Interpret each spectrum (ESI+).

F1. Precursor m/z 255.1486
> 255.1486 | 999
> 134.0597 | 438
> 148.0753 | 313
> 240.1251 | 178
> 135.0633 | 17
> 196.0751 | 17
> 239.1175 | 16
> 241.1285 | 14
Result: Tentatively N,N-dimethyl-4-[4-(methylamino)benzoyl]aniline, CNc1ccc(C(=O)c2ccc(N(C)C)cc2)cc1 (C16H18N2O, [M+H]+). Class: Benzene and substituted derivatives. Confidence 0.64. It comes off at 5.2 min.
Peaks:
- 134.0597 C8H8NO+ loss of C8H11N
- 148.0753 C9H10NO+ loss of C7H9N
- 240.1251 C15H16N2O+•
- 255.1486 C16H19N2O+ (precursor)
Structure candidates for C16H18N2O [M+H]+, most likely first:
- N,N-dimethyl-4-[4-(methylamino)benzoyl]aniline, CNc1ccc(C(=O)c2ccc(N(C)C)cc2)cc1 64%
- none of these 36%

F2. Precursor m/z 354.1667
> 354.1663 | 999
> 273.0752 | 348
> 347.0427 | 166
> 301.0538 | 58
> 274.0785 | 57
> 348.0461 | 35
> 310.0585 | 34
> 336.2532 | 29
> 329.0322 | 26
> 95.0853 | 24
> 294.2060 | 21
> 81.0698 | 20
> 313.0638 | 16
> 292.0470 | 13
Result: Ion formula probably C19H25NNaO4+. It comes off at 5.4 min.

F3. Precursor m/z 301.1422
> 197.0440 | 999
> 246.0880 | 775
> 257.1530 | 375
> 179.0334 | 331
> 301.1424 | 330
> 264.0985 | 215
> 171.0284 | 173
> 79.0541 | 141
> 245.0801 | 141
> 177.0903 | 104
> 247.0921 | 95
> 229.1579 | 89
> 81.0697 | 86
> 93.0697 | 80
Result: Ion formula probably C18H21O4+. Confidence 0.78. It comes off at 5.6 min.
Peaks:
- 79.0541 C6H7+
- 81.0697 C6H9+
- 93.0697 C7H9+
- 177.0903 C11H13O2+ loss of C7H8O2
- 179.0334 C9H7O4+ loss of C9H14
- 229.1579 C16H21O+ loss of C2O3
- 245.0801 C14H13O4+ loss of C4H8
- 246.0880 C14H14O4+•
- 257.1530 C17H21O2+ loss of CO2
- 301.1424 C18H21O4+ (precursor)

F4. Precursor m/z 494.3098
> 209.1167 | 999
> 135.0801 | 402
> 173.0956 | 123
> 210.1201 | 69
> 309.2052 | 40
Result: [M+NH4]+ of C27H40O7, probably CCCCOCCOCC(O)COc1ccc(C(C)(C)c2ccc(OCC(O)CO)cc2)cc1. Class: Benzene and substituted derivatives. Confidence 0.78. It comes off at 5.7 min.
Peaks:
- 135.0801 C9H11O+
- 173.0956 C12H13O+
- 209.1167 C12H17O3+ (piece *C(C)(C)c1ccc(OCC(O)CO)cc1)
- 309.2052 C18H29O4+ loss of C9H15NO3
Structure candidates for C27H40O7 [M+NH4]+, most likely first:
- CCCCOCCOCC(O)COc1ccc(C(C)(C)c2ccc(OCC(O)CO)cc2)cc1 78%
- none of these 22%

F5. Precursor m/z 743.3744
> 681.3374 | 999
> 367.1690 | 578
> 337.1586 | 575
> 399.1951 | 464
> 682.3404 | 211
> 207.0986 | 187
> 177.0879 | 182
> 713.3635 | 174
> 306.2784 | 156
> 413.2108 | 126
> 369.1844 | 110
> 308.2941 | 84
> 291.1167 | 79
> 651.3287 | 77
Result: Ion formula probably C42H56NaO10+. A better scan would help confirm this. Confidence 0.83. It comes off at 5.4 min.
Peaks:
- 177.0879 C9H14NaO2+
- 207.0986 C10H16NaO3+
- 291.1167 C23H15+
- 337.1586 C25H21O+
- 367.1690 C26H23O2+
- 369.1844 C26H25O2+
- 399.1951 C27H27O3+
- 413.2108 C28H29O3+
- 681.3374 C40H50NaO8+ loss of C2H6O2
- 713.3635 C41H54NaO9+ loss of CH2O

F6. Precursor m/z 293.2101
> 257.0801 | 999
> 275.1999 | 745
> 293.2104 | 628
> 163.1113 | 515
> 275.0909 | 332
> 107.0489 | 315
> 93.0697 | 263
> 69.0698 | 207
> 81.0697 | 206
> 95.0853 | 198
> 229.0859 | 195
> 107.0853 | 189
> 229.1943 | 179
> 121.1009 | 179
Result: Composition C18H29O3+; not identified further. Confidence 0.98. It comes off at 5.5 min.
Peaks:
- 69.0698 C5H9+
- 81.0697 C6H9+
- 93.0697 C7H9+
- 95.0853 C7H11+ loss of C11H18O3
- 107.0489 C7H7O+ loss of C11H22O2
- 107.0853 C8H11+ loss of C10H18O3
- 121.1009 C9H13+ loss of C9H16O3
- 163.1113 C11H15O+ loss of C7H14O2
- 229.1943 C17H25+ loss of CH2O2 + H2O
- 275.1999 C18H27O2+ loss of H2O
- 293.2104 C18H29O3+ (precursor)

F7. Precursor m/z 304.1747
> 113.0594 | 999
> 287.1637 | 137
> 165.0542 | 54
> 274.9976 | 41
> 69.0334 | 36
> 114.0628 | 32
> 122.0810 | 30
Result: Likely formula C14H22O6 ([M+NH4]+, ion C14H26NO6+). Class: Carboxylic acids and derivatives. Confidence 0.89. It comes off at 5.4 min.
Peaks:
- 113.0594 C6H9O2+ loss of C8H17NO4
- 165.0542 C9H9O3+ loss of C5H17NO3
Structure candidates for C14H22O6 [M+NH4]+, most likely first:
- C=C(C)C(=O)OCCOCCOCCOC(=O)C(=C)C 61%
- none of these 39%

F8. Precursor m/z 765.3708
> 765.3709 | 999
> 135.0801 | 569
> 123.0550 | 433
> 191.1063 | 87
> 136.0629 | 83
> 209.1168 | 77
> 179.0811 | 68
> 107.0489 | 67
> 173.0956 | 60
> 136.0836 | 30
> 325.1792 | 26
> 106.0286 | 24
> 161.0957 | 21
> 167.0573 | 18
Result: Low-mass fragments fit 135.0801 C9H11O+, 123.0550 C6H7N2O+, 107.0489 C7H7O+. No confident formula. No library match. It comes off at 5.3 min.

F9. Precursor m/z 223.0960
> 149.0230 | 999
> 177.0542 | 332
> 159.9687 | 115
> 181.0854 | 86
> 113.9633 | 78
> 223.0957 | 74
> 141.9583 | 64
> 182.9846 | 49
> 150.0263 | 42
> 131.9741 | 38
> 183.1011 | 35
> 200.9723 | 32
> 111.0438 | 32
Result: Tentatively Diethyl phthalate, CCOC(=O)c1ccccc1C(=O)OCC (C12H14O4, [M+H]+). Confidence 0.65. It comes off at 5.2 min.
Peaks:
- 149.0230 C8H5O3+ loss of C4H10O
- 177.0542 C10H9O3+ loss of C2H6O
- 181.0854 C10H13O3+ loss of C2H2O
- 223.0957 C12H15O4+ (precursor)
Structure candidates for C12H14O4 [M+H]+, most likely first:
- Diethyl phthalate, CCOC(=O)c1ccccc1C(=O)OCC 65%
- none of these 35%

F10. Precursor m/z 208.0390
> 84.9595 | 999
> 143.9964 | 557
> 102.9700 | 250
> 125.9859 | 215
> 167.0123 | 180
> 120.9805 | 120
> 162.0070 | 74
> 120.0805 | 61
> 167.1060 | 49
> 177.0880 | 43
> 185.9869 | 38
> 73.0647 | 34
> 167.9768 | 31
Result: Probably not a sample metabolite as such: calcium adduct ion, CaC7H10N3O2+. Confidence 0.63. It comes off at 5.1 min.

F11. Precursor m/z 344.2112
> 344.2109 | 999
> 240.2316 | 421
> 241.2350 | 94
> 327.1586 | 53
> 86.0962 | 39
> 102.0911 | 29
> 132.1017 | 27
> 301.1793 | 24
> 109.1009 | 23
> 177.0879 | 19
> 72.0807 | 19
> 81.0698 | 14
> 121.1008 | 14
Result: Low-mass fragments fit 132.1017 C6H14NO2+, 109.1009 C8H13+, 102.0911 C5H12NO+, 86.0962 C5H12N+. No confident formula. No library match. It comes off at 5.2 min.

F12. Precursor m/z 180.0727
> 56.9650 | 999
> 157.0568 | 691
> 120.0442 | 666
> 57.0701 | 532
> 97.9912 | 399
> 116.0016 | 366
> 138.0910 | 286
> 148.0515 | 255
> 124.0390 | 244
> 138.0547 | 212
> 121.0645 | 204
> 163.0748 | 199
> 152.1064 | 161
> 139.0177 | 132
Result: Low-mass fragments fit 57.0701 C4H9+. No confident formula. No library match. It comes off at 5.6 min.

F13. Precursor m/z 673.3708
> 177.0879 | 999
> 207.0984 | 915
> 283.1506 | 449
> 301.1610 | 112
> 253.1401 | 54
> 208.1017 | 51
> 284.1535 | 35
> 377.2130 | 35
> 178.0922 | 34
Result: Candidate ion formulas, none certain: C39H54NaO8+ (score 0.09, explains 91%). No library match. It comes off at 5.3 min.

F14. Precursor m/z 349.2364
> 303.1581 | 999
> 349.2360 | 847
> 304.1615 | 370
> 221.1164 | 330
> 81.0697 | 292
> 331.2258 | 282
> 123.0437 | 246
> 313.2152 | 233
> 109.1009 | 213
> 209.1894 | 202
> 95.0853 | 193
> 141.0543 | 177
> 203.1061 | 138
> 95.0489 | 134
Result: Likely formula C21H32O4 ([M+H]+, ion C21H33O4+). Class: Prenol lipids. Confidence 0.79. It comes off at 5.5 min.
Peaks:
- 81.0697 C6H9+
- 95.0489 C6H7O+
- 95.0853 C7H11+
- 109.1009 C8H13+
- 123.0437 C7H7O2+
- 141.0543 C7H9O3+
- 203.1061 C13H15O2+ loss of C8H18O2
- 209.1894 C14H25O+ loss of C7H8O3
- 221.1164 C13H17O3+ loss of C8H16O
- 313.2152 C21H29O2+ loss of 2 H2O
- 331.2258 C21H31O3+ loss of H2O
- 349.2360 C21H33O4+ (precursor)

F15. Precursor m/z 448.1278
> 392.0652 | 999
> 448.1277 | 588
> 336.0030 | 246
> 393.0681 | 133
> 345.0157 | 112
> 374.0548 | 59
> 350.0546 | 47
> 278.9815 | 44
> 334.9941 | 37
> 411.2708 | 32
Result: Likely metal adduct ion. Confidence 0.50. It comes off at 5.2 min.

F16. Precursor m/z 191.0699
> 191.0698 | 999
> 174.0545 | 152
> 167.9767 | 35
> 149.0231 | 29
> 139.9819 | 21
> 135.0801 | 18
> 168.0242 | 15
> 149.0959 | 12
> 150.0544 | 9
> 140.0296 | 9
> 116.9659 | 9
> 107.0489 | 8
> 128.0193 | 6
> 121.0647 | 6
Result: Ion formula probably C11H11O3+. May be an in-source fragment. It comes off at 5.5 min.

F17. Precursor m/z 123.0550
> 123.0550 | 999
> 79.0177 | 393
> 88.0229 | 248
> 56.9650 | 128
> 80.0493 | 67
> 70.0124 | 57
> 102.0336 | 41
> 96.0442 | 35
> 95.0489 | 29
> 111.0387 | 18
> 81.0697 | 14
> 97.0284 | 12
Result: Composition C6H7N2O+; not identified further. May be an in-source fragment. It comes off at 5.2 min.

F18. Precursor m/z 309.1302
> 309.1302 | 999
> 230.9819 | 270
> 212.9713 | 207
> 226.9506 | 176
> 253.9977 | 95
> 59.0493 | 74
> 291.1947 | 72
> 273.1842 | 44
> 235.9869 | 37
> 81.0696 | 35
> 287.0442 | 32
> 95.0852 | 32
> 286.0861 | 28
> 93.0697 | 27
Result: Low-mass fragments fit 95.0852 C7H11+, 93.0697 C7H9+, 81.0696 C6H9+, 59.0493 C3H7O+. No confident formula. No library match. It comes off at 5.4 min.

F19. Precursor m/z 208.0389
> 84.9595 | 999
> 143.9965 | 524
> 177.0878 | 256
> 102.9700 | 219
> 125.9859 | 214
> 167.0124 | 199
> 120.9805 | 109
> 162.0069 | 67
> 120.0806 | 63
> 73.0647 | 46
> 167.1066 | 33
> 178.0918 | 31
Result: Probably not a sample metabolite as such: calcium adduct ion, CaC7H10N3O2+. A better scan would help confirm this. Confidence 0.79. It comes off at 5.5 min.

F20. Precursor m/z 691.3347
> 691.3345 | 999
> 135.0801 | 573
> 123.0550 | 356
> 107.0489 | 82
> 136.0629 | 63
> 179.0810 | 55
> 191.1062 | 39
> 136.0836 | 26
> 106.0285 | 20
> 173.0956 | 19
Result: Low-mass fragments fit 135.0801 C9H11O+, 123.0550 C6H7N2O+, 107.0489 C7H7O+. No confident formula. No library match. It comes off at 5.6 min.

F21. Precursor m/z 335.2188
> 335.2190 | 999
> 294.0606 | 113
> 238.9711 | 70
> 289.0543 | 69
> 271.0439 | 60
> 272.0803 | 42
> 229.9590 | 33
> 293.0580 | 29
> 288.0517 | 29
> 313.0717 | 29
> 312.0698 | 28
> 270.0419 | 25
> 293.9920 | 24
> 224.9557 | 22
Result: Likely formula C18H32O4 ([M+Na]+, ion C18H32NaO4+). It comes off at 5.4 min.

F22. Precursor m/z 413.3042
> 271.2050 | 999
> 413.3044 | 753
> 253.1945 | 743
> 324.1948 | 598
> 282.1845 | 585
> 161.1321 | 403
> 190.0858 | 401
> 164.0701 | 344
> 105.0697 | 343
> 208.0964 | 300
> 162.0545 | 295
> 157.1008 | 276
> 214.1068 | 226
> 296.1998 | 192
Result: Likely formula C27H40O3 ([M+H]+, ion C27H41O3+). Confidence 0.80. It comes off at 5.2 min.
Peaks:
- 105.0697 C8H9+
- 157.1008 C12H13+
- 161.1321 C12H17+
- 253.1945 C19H25+ loss of C8H16O3
- 271.2050 C19H27O+ loss of C8H14O2
- 413.3044 C27H41O3+ (precursor)
Structure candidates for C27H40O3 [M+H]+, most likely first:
- Episceptrumgenin, C=C1CCC2(OC1)OC1CC3C4CC=C5CC(O)CCC5(C)C4CCC3(C)C1C2C 16%
- C=C1CCC2(OC1)OC1CC3C4CC=C5CCCC(O)C5(C)C4CCC3(C)C1C2C 11%
- none of these 73%

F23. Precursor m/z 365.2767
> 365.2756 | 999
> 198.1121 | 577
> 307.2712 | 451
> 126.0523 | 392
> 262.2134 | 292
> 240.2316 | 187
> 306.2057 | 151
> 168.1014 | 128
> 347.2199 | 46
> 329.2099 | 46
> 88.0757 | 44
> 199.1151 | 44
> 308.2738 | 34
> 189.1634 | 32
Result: [M+Na]+ of C19H38N2O3; a weak lead is Lauramidopropyl betaine, CCCCCCCCCCCC(=O)NCCC[N+](C)(C)CC(=O)[O-] or something close to it. Confidence 0.69. It comes off at 5.1 min.
Peaks:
- 88.0757 C4H10NO+
- 126.0523 C4H9NNaO2+
- 168.1014 C9H14NO2+ loss of C10H24NNaO
- 189.1634 C14H21+ loss of C5H17N2NaO3
- 198.1121 C10H16NO3+ loss of C9H22NNa
- 240.2316 C15H30NO+ loss of C4H8NNaO2
- 262.2134 C15H29NNaO+ loss of C4H9NO2
- 307.2712 C17H36N2NaO+ loss of C2H2O2
- 365.2756 C19H38N2NaO3+ (precursor)
Structure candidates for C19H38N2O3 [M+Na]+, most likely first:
- Lauramidopropyl betaine, CCCCCCCCCCCC(=O)NCCC[N+](C)(C)CC(=O)[O-] 69%
- none of these 31%

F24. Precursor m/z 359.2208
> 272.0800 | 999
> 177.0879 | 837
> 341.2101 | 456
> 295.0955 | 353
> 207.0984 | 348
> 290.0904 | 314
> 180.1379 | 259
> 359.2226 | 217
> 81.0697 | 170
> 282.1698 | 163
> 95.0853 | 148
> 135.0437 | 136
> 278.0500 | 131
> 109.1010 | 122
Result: Composition C22H31O4+; not identified further. A better scan would help confirm this. Much of the strong signal is not assigned to this ion. It comes off at 5.2 min.

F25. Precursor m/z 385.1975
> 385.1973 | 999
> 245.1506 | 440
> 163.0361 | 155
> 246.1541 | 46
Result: Likely formula C21H30O5 ([M+Na]+, ion C21H30NaO5+). Confidence 0.72. It comes off at 5.4 min.
Peaks:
- 163.0361 C7H8NaO3+
- 245.1506 C14H22NaO2+ loss of C7H8O3
- 385.1973 C21H30NaO5+ (precursor)
Structure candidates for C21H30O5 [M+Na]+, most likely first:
- Talarolutin A, CC1CC(=O)C2=C(O1)OC1(C)CCC3C(C)(C)C(O)CC(=O)C3(C)C1C2 6%
- CC1CC(=O)C2=C(O1)OC1(C)CCC3(O)C(C)(C)CCC(=O)C3(C)C1C2 4%
- none of these 90%

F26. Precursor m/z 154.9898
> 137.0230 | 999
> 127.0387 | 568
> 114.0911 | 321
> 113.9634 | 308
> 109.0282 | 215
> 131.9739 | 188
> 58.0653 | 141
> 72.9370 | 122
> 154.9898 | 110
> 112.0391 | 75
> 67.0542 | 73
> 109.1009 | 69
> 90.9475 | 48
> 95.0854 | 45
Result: Probably not a sample metabolite as such: iron adduct ion, FeC4H7N2O+. A better scan would help confirm this. Confidence 0.91. It comes off at 5.6 min.

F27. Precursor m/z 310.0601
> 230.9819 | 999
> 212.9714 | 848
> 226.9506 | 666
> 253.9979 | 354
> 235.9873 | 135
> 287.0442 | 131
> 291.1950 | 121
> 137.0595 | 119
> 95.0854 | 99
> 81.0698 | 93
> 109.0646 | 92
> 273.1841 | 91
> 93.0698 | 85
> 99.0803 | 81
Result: Likely inorganic or metal-containing ion. Confidence 0.80. It comes off at 5.2 min.

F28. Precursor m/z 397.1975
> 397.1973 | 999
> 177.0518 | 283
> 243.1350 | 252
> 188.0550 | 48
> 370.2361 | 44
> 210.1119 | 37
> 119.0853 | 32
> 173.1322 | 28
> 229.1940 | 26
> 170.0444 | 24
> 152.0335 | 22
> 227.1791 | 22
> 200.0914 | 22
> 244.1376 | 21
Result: Likely formula C22H30O5 ([M+Na]+, ion C22H30NaO5+). Confidence 0.87. It comes off at 5.6 min.
Peaks:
- 119.0853 C9H11+
- 173.1322 C13H17+
- 177.0518 C8H10NaO3+
- 227.1791 C17H23+ loss of C5H7NaO5
- 229.1940 C17H25+ loss of C5H5NaO5
- 243.1350 C14H20NaO2+ loss of C8H10O3
- 397.1973 C22H30NaO5+ (precursor)

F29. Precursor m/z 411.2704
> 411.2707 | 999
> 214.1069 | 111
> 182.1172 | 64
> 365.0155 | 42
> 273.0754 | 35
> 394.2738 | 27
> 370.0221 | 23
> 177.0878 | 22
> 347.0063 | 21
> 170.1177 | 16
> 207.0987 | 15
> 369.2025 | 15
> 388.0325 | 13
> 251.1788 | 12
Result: Low-mass fragments fit 170.1177 C9H16NO2+. No confident formula. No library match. It comes off at 5.4 min.

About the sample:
MS platform: Q Exactive
Preparation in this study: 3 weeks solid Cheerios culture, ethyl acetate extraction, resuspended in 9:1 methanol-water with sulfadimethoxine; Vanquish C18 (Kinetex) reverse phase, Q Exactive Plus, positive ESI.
Extract: ethyl acetate
Method: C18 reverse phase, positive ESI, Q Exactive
Material: fungal culture extract
Time: 3 weeks
Run type: medium control
Study: Chemical and Genetic Fungal Diversity
